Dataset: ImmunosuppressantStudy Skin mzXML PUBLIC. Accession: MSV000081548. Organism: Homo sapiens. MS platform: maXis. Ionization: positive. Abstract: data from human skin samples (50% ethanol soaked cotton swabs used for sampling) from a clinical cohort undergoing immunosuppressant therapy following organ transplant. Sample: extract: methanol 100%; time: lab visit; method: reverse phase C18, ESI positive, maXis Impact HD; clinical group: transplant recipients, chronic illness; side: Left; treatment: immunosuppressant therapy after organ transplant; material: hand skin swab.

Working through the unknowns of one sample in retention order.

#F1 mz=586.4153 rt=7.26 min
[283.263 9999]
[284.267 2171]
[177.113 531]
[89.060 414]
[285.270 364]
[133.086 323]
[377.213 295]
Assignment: Best ion formula, uncertain: C28H60NO11+. The call may need more than this one scan. Confidence 0.73.
Annotated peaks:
  89.060 C4H9O2+
  177.113 C8H17O4+
Structure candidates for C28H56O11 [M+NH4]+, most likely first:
  CCCCCCCCCC(=O)OCCOCCOCCOCCOCCOCCOCCOCCOCCO: 0.46
  not listed: 0.54

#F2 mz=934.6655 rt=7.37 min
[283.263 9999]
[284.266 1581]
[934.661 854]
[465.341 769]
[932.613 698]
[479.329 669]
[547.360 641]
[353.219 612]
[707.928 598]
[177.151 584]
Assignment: [M+NH4]+ of C46H92O17; a weak lead is CCCCCCCCCCCCCCCC(=O)OCCOCCOCCOCCOCCOCCOCCOCCOCCOCCOCCOCCOCCOCCOCCO or something close to it. Likely class: Fatty Acyls. A better scan would help confirm this. Confidence 0.66.
Annotated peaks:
  353.219 C16H33O8+
  465.341 C24H49O8+
  479.329 C35H43O+
  934.661 precursor
Structure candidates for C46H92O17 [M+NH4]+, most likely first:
  CCCCCCCCCCCCCCCC(=O)OCCOCCOCCOCCOCCOCCOCCOCCOCCOCCOCCOCCOCCOCCOCCO: 0.66
  not listed: 0.34

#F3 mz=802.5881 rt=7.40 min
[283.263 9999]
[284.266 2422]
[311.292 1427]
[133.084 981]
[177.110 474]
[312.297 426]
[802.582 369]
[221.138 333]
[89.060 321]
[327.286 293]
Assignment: [M+NH4]+ of C40H80O14; a weak lead is CCCCCCCCCCCCCCCC(=O)OCCOCCOCCOCCOCCOCCOCCOCCOCCOCCOCCOCCO or something close to it. A better scan would help confirm this. Confidence 0.62.
Structure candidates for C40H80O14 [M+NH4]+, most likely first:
  CCCCCCCCCCCCCCCC(=O)OCCOCCOCCOCCOCCOCCOCCOCCOCCOCCOCCOCCO: 0.62
  not listed: 0.38

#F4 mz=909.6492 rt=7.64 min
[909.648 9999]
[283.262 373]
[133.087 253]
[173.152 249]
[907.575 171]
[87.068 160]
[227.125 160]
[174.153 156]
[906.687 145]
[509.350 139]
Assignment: Best ion formula, uncertain: C46H94NaO15+. Another ion of the same compound would help confirm this.

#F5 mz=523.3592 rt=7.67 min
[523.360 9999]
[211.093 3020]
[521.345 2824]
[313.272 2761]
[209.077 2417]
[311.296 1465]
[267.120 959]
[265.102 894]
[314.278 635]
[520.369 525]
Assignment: Best ion formula, uncertain: C28H52NaO7+.
Annotated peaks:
  209.077 C9H14NaO4+
  211.093 C9H16NaO4+
  267.120 C12H20NaO5+
  313.272 C19H37O3+
  523.360 precursor

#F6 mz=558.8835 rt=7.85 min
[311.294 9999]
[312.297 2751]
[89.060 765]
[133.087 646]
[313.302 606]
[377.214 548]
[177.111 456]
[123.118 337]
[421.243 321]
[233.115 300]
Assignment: Small ions: 133.087 C6H13O3+, 89.060 C4H9O2+.

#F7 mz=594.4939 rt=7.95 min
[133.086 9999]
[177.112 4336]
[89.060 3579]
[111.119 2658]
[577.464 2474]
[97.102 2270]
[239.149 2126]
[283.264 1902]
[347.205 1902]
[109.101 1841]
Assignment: Best ion formula, uncertain: C32H68NO8+. Confidence 0.79.
Annotated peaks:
  109.101 C8H13+
  239.149 C10H23O6+
  577.464 C32H65O8+ loss of NH3

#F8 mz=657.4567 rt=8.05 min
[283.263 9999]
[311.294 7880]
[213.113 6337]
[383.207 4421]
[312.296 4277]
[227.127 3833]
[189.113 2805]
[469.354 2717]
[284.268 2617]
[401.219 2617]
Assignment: Best ion formula, uncertain: C36H65O10+.
Annotated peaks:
  189.113 C9H17O4+
  213.113 C11H17O4+
  227.127 C12H19O4+
  383.207 C20H31O7+
  401.219 C20H33O8+
  469.354 C27H49O6+ loss of C9H16O4

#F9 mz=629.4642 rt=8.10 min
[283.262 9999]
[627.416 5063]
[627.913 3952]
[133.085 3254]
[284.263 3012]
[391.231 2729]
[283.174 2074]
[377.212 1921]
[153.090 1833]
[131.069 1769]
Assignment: Likely siloxane background ion. A better scan would help confirm this. Confidence 0.93.

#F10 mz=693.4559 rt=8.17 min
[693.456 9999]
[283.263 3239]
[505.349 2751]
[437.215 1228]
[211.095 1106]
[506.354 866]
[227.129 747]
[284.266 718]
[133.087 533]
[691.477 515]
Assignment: Best ion formula, uncertain: C37H66NaO10+.
Annotated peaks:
  227.129 C12H19O4+
  437.215 C21H34NaO8+
  693.456 precursor

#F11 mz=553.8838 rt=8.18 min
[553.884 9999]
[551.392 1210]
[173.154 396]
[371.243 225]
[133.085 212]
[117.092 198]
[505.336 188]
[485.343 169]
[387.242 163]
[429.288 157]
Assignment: Small ions: 117.092 C6H13O2+.

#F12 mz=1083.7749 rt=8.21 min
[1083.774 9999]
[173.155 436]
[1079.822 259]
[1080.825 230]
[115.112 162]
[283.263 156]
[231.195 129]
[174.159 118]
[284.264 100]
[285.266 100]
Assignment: Small ions: 115.112 C7H15O+.

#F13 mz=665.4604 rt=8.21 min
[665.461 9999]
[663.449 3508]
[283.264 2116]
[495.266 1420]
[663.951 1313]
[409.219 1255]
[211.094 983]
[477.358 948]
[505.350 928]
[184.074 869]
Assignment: Composition C36H66NaO9+; not identified further. A better scan would help confirm this.

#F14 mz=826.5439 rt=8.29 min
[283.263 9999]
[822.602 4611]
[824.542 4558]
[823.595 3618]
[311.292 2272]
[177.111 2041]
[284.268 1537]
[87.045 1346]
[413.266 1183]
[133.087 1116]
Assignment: Best ion formula, uncertain: C41H81NO13P+. A better scan would help confirm this.

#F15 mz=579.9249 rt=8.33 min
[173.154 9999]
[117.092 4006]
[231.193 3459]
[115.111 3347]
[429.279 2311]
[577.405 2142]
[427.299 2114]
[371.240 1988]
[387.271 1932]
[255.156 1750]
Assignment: Small ions: 173.154 C10H21O2+, 117.092 C6H13O2+.

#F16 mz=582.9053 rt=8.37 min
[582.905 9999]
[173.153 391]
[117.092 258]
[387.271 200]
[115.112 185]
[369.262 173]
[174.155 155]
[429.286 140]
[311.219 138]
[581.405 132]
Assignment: Small ions: 117.092 C6H13O2+, 115.112 C7H15O+.

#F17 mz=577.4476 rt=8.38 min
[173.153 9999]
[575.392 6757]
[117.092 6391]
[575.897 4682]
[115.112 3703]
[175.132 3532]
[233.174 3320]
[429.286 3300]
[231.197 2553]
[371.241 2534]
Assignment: Best ion formula, uncertain: C35H61O6+. A better scan would help confirm this.

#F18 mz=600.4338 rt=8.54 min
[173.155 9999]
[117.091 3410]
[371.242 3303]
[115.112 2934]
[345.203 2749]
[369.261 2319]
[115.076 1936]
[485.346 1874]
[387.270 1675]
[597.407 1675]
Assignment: Small ions: 173.155 C10H21O2+, 115.112 C7H15O+, 115.076 C6H11O2+.

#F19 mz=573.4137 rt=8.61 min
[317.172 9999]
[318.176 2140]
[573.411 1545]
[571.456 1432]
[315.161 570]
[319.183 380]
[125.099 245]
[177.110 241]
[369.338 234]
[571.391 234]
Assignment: Ion C33H58NaO6+, likely [M+Na]+ of C33H58O6; structure open. Confidence 0.87.
Annotated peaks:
  317.172 C17H26NaO4+
  573.411 precursor

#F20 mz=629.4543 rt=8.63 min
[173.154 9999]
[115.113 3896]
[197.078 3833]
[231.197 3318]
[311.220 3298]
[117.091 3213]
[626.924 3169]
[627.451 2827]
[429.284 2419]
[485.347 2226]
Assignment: Small ions: 117.091 C6H13O2+, 115.113 C7H15O+.

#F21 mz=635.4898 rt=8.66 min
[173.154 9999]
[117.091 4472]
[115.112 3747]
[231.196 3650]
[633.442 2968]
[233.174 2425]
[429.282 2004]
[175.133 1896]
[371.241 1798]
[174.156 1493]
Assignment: Best ion formula, uncertain: C38H67O7+. A better scan would help confirm this. Confidence 0.83.
Annotated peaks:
  115.112 C7H15O+
  117.091 C6H13O2+
  173.154 C10H21O2+
  175.133 C9H19O3+
  231.196 C13H27O3+
  233.174 C12H25O4+
  371.241 C20H35O6+
  429.282 C23H41O7+

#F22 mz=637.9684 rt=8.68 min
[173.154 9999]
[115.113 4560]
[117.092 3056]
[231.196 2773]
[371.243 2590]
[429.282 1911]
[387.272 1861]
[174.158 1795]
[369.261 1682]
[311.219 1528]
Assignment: Small ions: 117.092 C6H13O2+, 115.113 C7H15O+.

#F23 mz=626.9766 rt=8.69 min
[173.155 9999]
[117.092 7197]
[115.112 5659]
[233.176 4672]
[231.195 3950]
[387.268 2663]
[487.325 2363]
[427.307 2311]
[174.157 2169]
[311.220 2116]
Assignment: Small ions: 173.155 C10H21O2+, 117.092 C6H13O2+.

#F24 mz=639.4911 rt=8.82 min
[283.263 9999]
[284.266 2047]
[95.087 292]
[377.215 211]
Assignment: Likely 2-[2-[2-(2-dodecoxyethoxy)ethoxy]ethoxy]ethyl hexadecanoate, CCCCCCCCCCCCCCCC(=O)OCCOCCOCCOCCOCCCCCCCCCCCC or a close isomer (C36H72O6, [M+K]+). Confidence 0.73.

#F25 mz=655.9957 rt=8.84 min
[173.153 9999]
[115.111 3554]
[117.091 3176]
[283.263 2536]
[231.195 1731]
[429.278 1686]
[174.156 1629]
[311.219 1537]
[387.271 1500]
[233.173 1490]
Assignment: Small ions: 117.091 C6H13O2+.

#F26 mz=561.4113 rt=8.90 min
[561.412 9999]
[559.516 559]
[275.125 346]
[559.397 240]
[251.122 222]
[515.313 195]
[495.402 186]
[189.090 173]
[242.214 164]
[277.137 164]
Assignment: Best ion formula, uncertain: C32H58NaO6+. Another ion of the same compound would help confirm this.

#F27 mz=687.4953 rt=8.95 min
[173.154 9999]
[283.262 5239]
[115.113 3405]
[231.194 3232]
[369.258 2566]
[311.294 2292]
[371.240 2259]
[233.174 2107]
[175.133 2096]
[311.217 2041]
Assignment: Small ions: 173.154 C10H21O2+.

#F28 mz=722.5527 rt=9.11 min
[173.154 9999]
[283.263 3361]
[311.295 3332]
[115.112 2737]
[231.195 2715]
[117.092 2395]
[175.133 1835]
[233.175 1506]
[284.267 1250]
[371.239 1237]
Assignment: Small ions: 173.154 C10H21O2+, 117.092 C6H13O2+, 115.112 C7H15O+. Tentative formulas, best first: C37H76N3O10+, score 0.24.

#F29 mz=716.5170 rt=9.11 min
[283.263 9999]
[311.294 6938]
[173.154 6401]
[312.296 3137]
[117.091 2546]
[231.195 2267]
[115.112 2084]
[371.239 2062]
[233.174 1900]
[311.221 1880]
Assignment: Small ions: 117.091 C6H13O2+.

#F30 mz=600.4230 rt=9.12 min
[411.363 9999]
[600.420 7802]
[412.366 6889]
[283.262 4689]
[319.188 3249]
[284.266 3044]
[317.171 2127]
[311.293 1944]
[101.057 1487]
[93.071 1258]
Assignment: Small ions: 93.071 C7H9+.

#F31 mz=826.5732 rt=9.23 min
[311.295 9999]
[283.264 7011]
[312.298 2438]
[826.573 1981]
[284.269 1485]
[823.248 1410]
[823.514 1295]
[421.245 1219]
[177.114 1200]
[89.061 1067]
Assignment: Small ions: 89.061 C4H9O2+.

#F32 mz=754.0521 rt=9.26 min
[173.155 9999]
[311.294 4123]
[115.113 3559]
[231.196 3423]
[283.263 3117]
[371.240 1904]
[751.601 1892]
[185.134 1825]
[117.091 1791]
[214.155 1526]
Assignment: Small ions: 173.155 C10H21O2+, 115.113 C7H15O+.

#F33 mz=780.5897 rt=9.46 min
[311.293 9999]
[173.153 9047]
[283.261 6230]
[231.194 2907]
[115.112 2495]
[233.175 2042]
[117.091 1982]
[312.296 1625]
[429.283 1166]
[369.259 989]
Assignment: Small ions: 117.091 C6H13O2+.

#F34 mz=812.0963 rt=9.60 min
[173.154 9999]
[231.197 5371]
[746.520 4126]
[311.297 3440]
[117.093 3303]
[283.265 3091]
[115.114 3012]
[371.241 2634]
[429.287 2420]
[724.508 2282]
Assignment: Small ions: 173.154 C10H21O2+.

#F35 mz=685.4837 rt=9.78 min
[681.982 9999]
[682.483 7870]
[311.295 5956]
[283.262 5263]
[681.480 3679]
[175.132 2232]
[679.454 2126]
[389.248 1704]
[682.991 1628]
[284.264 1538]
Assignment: Unknown.

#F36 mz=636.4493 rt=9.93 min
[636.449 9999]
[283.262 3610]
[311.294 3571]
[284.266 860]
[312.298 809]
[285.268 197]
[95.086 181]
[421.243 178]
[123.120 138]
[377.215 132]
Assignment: Small ions: 95.086 C7H11+. Tentative formulas, best first: C36H62NO8+, score 0.15.
